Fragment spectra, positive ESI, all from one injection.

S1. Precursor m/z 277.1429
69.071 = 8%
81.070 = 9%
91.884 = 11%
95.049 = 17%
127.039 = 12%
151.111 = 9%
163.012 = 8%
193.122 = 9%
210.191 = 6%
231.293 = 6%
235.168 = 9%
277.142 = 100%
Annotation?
Tentative composition C16H21O4+. Estimated probability 0.69. It comes off at 3913 s.
Possible structures for C16H20O4 [M+H]+ (probability): CC(C)=CCCC(C)=CC(=O)Oc1c(C)occc1=O: 0.13; CC(C)=CCCC(C)=CC(=O)Oc1cc(C)oc(=O)c1: 0.04; other: 0.83
Peaks: 69.071: C5H9+; 81.070: C6H9+ loss of C10H12O4; 95.049: C6H7O+ loss of C10H14O3; 127.039: C6H7O3+ loss of C10H14O; 151.111: C10H15O+ loss of C6H6O3; 193.122: C12H17O2+ loss of C4H4O2; 277.142: C16H21O4+ precursor

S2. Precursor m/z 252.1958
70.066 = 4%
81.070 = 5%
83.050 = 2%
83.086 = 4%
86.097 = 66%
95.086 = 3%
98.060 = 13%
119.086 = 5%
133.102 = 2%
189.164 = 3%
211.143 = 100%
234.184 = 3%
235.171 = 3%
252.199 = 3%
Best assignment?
Ion formula C15H26NO2+; adduct and structure open. Some main peaks are unassigned, so the spectrum may be mixed. It comes off at 3914 s.

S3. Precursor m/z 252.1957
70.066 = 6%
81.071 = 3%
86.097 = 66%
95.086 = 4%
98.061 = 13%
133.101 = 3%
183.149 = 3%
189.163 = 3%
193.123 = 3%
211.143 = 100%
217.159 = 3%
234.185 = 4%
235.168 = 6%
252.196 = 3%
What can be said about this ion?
Ion formula C15H26NO2+; adduct and structure open. Some main peaks are unassigned, so the spectrum may be mixed. It comes off at 3918 s.

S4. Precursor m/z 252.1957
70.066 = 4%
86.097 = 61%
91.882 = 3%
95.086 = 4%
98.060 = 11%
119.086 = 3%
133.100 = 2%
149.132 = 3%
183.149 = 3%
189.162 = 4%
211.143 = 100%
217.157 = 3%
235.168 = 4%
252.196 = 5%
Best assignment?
Ion formula C15H26NO2+; adduct and structure open. Some main peaks are unassigned, so the spectrum may be mixed. It comes off at 3920 s.

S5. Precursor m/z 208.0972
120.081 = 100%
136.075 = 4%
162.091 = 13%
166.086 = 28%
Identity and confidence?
[M+H]+ of C11H13NO3; best candidate, uncertain: N-acetylphenylalanine, CC(=O)NC(Cc1ccccc1)C(=O)O. Class: Carboxylic acids and derivatives. Estimated probability 0.61. It comes off at 3921 s.
Possible structures for C11H13NO3 [M+H]+ (probability): N-acetylphenylalanine, CC(=O)NC(Cc1ccccc1)C(=O)O: 0.61; other: 0.39
Peaks: 120.081: C8H10N+ loss of C3H4O3; 162.091: C10H12NO+ loss of CH2O2; 166.086: C9H12NO2+ loss of C2H2O

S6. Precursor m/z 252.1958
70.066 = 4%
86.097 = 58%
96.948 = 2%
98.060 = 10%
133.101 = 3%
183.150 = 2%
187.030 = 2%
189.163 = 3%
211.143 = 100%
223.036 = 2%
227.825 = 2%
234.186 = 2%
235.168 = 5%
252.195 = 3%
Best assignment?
Ion formula C15H26NO2+; adduct and structure open. Some main peaks are unassigned, so the spectrum may be mixed. It comes off at 3921 s.

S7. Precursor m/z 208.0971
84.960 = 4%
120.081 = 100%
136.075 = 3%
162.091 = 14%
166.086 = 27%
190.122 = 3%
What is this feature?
[M+H]+ of C11H13NO3; best candidate, uncertain: N-acetylphenylalanine, CC(=O)NC(Cc1ccccc1)C(=O)O. Estimated probability 0.61. It comes off at 3922 s.
Possible structures for C11H13NO3 [M+H]+ (probability): N-acetylphenylalanine, CC(=O)NC(Cc1ccccc1)C(=O)O: 0.61; other: 0.39
Peaks: 120.081: C8H10N+ loss of C3H4O3; 162.091: C10H12NO+ loss of CH2O2; 166.086: C9H12NO2+ loss of C2H2O

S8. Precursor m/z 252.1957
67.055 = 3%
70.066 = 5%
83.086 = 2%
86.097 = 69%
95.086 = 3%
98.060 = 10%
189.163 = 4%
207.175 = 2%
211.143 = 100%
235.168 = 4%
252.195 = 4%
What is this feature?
Ion formula C15H26NO2+; adduct and structure open. Some main peaks are unassigned, so the spectrum may be mixed. It comes off at 3922 s.

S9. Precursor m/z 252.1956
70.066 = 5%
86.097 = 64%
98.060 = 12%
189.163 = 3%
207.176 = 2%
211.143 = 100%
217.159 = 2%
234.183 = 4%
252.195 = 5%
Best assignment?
Ion formula C15H26NO2+; adduct and structure open. Some main peaks are unassigned, so the spectrum may be mixed. It comes off at 3925 s.

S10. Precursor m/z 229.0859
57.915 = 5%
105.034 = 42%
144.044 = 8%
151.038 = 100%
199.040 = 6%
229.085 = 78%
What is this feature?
[M+H]+ of C14H12O3; a weak lead is oxybenzone, COc1ccc(C(=O)c2ccccc2)c(O)c1 or something close to it. Estimated probability 0.53. It comes off at 3929 s.
Possible structures for C14H12O3 [M+H]+ (probability): oxybenzone, COc1ccc(C(=O)c2ccccc2)c(O)c1: 0.45; (2-hydroxy-5-methoxyphenyl)-phenylmethanone, COc1ccc(O)c(C(=O)c2ccccc2)c1: 0.08; (4-hydroxy-3-methoxyphenyl)-phenylmethanone, COc1cc(C(=O)c2ccccc2)ccc1O: 0.04; other: 0.43
Peaks: 105.034: C7H5O+ loss of C7H8O2; 151.038: C8H7O3+ loss of C6H6; 199.040: C12H7O3+ loss of C2H6; 229.085: C14H13O3+ precursor

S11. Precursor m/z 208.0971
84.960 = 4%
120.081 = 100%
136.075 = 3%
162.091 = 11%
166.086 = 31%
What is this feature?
[M+H]+ of C11H13NO3; best candidate, uncertain: N-acetylphenylalanine, CC(=O)NC(Cc1ccccc1)C(=O)O. Class: Carboxylic acids and derivatives. Estimated probability 0.61. It comes off at 3930 s.
Possible structures for C11H13NO3 [M+H]+ (probability): N-acetylphenylalanine, CC(=O)NC(Cc1ccccc1)C(=O)O: 0.61; other: 0.39
Peaks: 120.081: C8H10N+ loss of C3H4O3; 162.091: C10H12NO+ loss of CH2O2; 166.086: C9H12NO2+ loss of C2H2O

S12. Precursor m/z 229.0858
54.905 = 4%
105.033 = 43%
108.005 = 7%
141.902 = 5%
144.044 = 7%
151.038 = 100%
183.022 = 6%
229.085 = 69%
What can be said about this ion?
[M+H]+ of C14H12O3; best candidate, uncertain: oxybenzone, COc1ccc(C(=O)c2ccccc2)c(O)c1. Estimated probability 0.61. It comes off at 3932 s.
Possible structures for C14H12O3 [M+H]+ (probability): oxybenzone, COc1ccc(C(=O)c2ccccc2)c(O)c1: 0.61; (2-hydroxy-5-methoxyphenyl)-phenylmethanone, COc1ccc(O)c(C(=O)c2ccccc2)c1: 0.06; other: 0.33
Peaks: 105.033: C7H5O+ loss of C7H8O2; 151.038: C8H7O3+ loss of C6H6; 229.085: C14H13O3+ precursor

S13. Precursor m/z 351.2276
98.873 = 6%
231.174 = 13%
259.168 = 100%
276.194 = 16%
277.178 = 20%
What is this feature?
Tentative composition C19H31N2O4+. Estimated probability 0.85. It comes off at 3933 s.
Peaks: 231.174: C16H23O+ loss of C3H8N2O3; 259.168: C17H23O2+ loss of C2H8N2O2; 276.194: C17H26NO2+ loss of C2H5NO2; 277.178: C17H25O3+ loss of C2H6N2O

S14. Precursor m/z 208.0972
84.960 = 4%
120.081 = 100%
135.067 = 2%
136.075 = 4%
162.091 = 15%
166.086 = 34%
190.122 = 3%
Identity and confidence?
[M+H]+ of C11H13NO3; best candidate, uncertain: N-acetylphenylalanine, CC(=O)NC(Cc1ccccc1)C(=O)O. Class: Carboxylic acids and derivatives. Estimated probability 0.61. It comes off at 3934 s.
Possible structures for C11H13NO3 [M+H]+ (probability): N-acetylphenylalanine, CC(=O)NC(Cc1ccccc1)C(=O)O: 0.61; other: 0.39
Peaks: 120.081: C8H10N+ loss of C3H4O3; 162.091: C10H12NO+ loss of CH2O2; 166.086: C9H12NO2+ loss of C2H2O

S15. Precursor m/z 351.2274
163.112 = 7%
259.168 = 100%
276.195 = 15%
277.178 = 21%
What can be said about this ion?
Tentative composition C19H31N2O4+. Estimated probability 0.85. It comes off at 3935 s.
Peaks: 163.112: C11H15O+ loss of C8H16N2O3; 259.168: C17H23O2+ loss of C2H8N2O2; 276.195: C17H26NO2+ loss of C2H5NO2; 277.178: C17H25O3+ loss of C2H6N2O

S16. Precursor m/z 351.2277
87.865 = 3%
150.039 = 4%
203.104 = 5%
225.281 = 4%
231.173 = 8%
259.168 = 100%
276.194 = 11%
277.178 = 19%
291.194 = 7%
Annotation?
Tentative composition C19H31N2O4+. Estimated probability 0.85. It comes off at 3936 s.
Peaks: 231.173: C16H23O+ loss of C3H8N2O3; 259.168: C17H23O2+ loss of C2H8N2O2; 276.194: C17H26NO2+ loss of C2H5NO2; 277.178: C17H25O3+ loss of C2H6N2O; 291.194: C18H27O3+ loss of CH4N2O

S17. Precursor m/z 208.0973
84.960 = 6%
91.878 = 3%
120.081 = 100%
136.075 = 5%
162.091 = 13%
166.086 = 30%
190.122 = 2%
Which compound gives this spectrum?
[M+H]+ of C11H13NO3; best candidate, uncertain: N-acetylphenylalanine, CC(=O)NC(Cc1ccccc1)C(=O)O. Class: Carboxylic acids and derivatives. Estimated probability 0.61. It comes off at 3937 s.
Possible structures for C11H13NO3 [M+H]+ (probability): N-acetylphenylalanine, CC(=O)NC(Cc1ccccc1)C(=O)O: 0.61; other: 0.39
Peaks: 120.081: C8H10N+ loss of C3H4O3; 136.075: C8H10NO+ loss of C3H4O2; 162.091: C10H12NO+ loss of CH2O2; 166.086: C9H12NO2+ loss of C2H2O

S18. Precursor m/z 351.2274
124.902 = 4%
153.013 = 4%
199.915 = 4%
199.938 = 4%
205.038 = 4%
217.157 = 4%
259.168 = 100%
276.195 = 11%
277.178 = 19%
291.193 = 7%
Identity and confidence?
Tentative composition C19H31N2O4+. Estimated probability 0.85. It comes off at 3937 s.
Peaks: 259.168: C17H23O2+ loss of C2H8N2O2; 276.195: C17H26NO2+ loss of C2H5NO2; 277.178: C17H25O3+ loss of C2H6N2O

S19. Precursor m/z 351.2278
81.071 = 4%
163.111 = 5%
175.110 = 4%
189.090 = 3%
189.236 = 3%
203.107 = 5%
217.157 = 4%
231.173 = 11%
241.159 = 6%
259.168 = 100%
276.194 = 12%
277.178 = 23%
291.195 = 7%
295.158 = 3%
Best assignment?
Tentative composition C19H31N2O4+. Estimated probability 0.85. It comes off at 3939 s.
Peaks: 163.111: C11H15O+ loss of C8H16N2O3; 203.107: C13H15O2+ loss of C6H16N2O2; 231.173: C16H23O+ loss of C3H8N2O3; 241.159: C17H21O+ loss of C2H10N2O3; 259.168: C17H23O2+ loss of C2H8N2O2; 276.194: C17H26NO2+ loss of C2H5NO2; 277.178: C17H25O3+ loss of C2H6N2O; 291.195: C18H27O3+ loss of CH4N2O

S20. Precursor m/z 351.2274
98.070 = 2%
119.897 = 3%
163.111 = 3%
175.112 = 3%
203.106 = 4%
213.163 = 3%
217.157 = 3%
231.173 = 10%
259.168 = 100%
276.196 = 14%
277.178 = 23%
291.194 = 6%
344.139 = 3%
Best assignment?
Tentative composition C19H31N2O4+. Estimated probability 0.85. It comes off at 3941 s.
Peaks: 231.173: C16H23O+ loss of C3H8N2O3; 259.168: C17H23O2+ loss of C2H8N2O2; 276.196: C17H26NO2+ loss of C2H5NO2; 277.178: C17H25O3+ loss of C2H6N2O; 291.194: C18H27O3+ loss of CH4N2O

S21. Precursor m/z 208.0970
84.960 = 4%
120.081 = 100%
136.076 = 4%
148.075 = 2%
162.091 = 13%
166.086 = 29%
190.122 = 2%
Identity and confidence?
[M+H]+ of C11H13NO3; best candidate, uncertain: N-acetylphenylalanine, CC(=O)NC(Cc1ccccc1)C(=O)O. Class: Carboxylic acids and derivatives. Estimated probability 0.61. It comes off at 3943 s.
Possible structures for C11H13NO3 [M+H]+ (probability): N-acetylphenylalanine, CC(=O)NC(Cc1ccccc1)C(=O)O: 0.61; other: 0.39
Peaks: 120.081: C8H10N+ loss of C3H4O3; 162.091: C10H12NO+ loss of CH2O2; 166.086: C9H12NO2+ loss of C2H2O

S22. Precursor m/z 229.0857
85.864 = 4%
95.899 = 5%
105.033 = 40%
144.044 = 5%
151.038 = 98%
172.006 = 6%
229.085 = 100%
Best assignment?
[M+H]+ of C14H12O3; best candidate, uncertain: oxybenzone, COc1ccc(C(=O)c2ccccc2)c(O)c1. Estimated probability 0.61. It comes off at 3943 s.
Possible structures for C14H12O3 [M+H]+ (probability): oxybenzone, COc1ccc(C(=O)c2ccccc2)c(O)c1: 0.61; (2-hydroxy-5-methoxyphenyl)-phenylmethanone, COc1ccc(O)c(C(=O)c2ccccc2)c1: 0.06; other: 0.33
Peaks: 105.033: C7H5O+ loss of C7H8O2; 151.038: C8H7O3+ loss of C6H6; 229.085: C14H13O3+ precursor

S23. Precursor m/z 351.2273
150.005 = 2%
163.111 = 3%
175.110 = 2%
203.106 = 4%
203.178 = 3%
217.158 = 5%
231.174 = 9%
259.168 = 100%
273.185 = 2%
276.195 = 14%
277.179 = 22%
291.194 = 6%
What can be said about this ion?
Tentative composition C19H31N2O4+. Estimated probability 0.85. It comes off at 3944 s.
Peaks: 217.158: C15H21O+ loss of C4H10N2O3; 231.174: C16H23O+ loss of C3H8N2O3; 259.168: C17H23O2+ loss of C2H8N2O2; 276.195: C17H26NO2+ loss of C2H5NO2; 277.179: C17H25O3+ loss of C2H6N2O; 291.194: C18H27O3+ loss of CH4N2O

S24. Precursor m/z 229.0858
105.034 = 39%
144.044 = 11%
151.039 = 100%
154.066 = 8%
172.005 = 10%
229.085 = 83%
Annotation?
[M+H]+ of C14H12O3; a weak lead is oxybenzone, COc1ccc(C(=O)c2ccccc2)c(O)c1 or something close to it. Estimated probability 0.53. It comes off at 3948 s.
Possible structures for C14H12O3 [M+H]+ (probability): oxybenzone, COc1ccc(C(=O)c2ccccc2)c(O)c1: 0.48; (2-hydroxy-5-methoxyphenyl)-phenylmethanone, COc1ccc(O)c(C(=O)c2ccccc2)c1: 0.07; (4-hydroxy-3-methoxyphenyl)-phenylmethanone, COc1cc(C(=O)c2ccccc2)ccc1O: 0.04; other: 0.41
Peaks: 105.034: C7H5O+ loss of C7H8O2; 151.039: C8H7O3+ loss of C6H6; 229.085: C14H13O3+ precursor

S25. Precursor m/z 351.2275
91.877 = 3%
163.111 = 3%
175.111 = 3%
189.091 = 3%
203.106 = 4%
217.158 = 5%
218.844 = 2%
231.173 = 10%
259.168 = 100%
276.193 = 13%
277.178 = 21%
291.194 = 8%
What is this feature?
Tentative composition C19H31N2O4+. Estimated probability 0.85. It comes off at 3950 s.
Peaks: 217.158: C15H21O+ loss of C4H10N2O3; 231.173: C16H23O+ loss of C3H8N2O3; 259.168: C17H23O2+ loss of C2H8N2O2; 276.193: C17H26NO2+ loss of C2H5NO2; 277.178: C17H25O3+ loss of C2H6N2O; 291.194: C18H27O3+ loss of CH4N2O

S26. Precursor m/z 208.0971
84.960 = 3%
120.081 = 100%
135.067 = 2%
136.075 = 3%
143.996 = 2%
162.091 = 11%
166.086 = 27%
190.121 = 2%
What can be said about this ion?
[M+H]+ of C11H13NO3; best candidate, uncertain: N-acetylphenylalanine, CC(=O)NC(Cc1ccccc1)C(=O)O. Class: Carboxylic acids and derivatives. Estimated probability 0.61. It comes off at 3950 s.
Possible structures for C11H13NO3 [M+H]+ (probability): N-acetylphenylalanine, CC(=O)NC(Cc1ccccc1)C(=O)O: 0.61; other: 0.39
Peaks: 120.081: C8H10N+ loss of C3H4O3; 162.091: C10H12NO+ loss of CH2O2; 166.086: C9H12NO2+ loss of C2H2O

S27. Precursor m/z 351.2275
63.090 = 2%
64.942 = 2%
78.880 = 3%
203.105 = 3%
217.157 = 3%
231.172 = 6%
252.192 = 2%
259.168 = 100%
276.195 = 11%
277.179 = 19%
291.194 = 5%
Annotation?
Tentative composition C19H31N2O4+. Estimated probability 0.85. It comes off at 3951 s.
Peaks: 231.172: C16H23O+ loss of C3H8N2O3; 259.168: C17H23O2+ loss of C2H8N2O2; 276.195: C17H26NO2+ loss of C2H5NO2; 277.179: C17H25O3+ loss of C2H6N2O; 291.194: C18H27O3+ loss of CH4N2O

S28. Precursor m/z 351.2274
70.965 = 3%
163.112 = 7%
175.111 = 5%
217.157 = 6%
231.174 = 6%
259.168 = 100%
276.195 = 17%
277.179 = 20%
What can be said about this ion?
Tentative composition C19H31N2O4+. Estimated probability 0.85. It comes off at 3953 s.
Peaks: 163.112: C11H15O+ loss of C8H16N2O3; 175.111: C12H15O+ loss of C7H16N2O3; 231.174: C16H23O+ loss of C3H8N2O3; 259.168: C17H23O2+ loss of C2H8N2O2; 276.195: C17H26NO2+ loss of C2H5NO2; 277.179: C17H25O3+ loss of C2H6N2O

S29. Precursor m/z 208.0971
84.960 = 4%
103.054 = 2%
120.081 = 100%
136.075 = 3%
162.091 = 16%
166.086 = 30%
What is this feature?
[M+H]+ of C11H13NO3; best candidate, uncertain: N-acetylphenylalanine, CC(=O)NC(Cc1ccccc1)C(=O)O. Class: Carboxylic acids and derivatives. Estimated probability 0.61. It comes off at 3953 s.
Possible structures for C11H13NO3 [M+H]+ (probability): N-acetylphenylalanine, CC(=O)NC(Cc1ccccc1)C(=O)O: 0.61; other: 0.39
Peaks: 120.081: C8H10N+ loss of C3H4O3; 162.091: C10H12NO+ loss of CH2O2; 166.086: C9H12NO2+ loss of C2H2O

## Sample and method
Species: Streptomyces coelicolor
Mass spectrometer: Diones UltiMate 3000
Preparation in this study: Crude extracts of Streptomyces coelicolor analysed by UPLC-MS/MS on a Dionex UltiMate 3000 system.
Title: Streptomyces data August 2019
Accession: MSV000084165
